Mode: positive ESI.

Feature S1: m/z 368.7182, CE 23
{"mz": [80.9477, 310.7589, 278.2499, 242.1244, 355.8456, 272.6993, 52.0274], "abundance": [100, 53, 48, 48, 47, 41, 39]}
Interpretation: Likely inorganic or metal-containing ion. Observed at 1.4 min.

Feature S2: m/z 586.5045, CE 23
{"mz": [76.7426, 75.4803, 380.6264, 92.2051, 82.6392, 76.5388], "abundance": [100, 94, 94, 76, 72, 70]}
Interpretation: Ion formula probably C34H68NO6+. A better scan would help confirm this. Some main peaks are unassigned, so the spectrum may be mixed. Observed at 1.4 min.

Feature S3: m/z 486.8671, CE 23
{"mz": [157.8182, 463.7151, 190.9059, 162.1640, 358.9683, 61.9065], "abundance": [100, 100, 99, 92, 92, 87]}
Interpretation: Likely inorganic or metal-containing ion. Observed at 0.5 min.

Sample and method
Species: Homo sapiens
Acquired on: Thermo Orbitrap Exploris 240
Time: 24 hours post infection
Treatment: HCMV infection (TB40/E-GFP)
Strain: HFF-hTERT fibroblasts
Material: cultured fibroblast cells
Sample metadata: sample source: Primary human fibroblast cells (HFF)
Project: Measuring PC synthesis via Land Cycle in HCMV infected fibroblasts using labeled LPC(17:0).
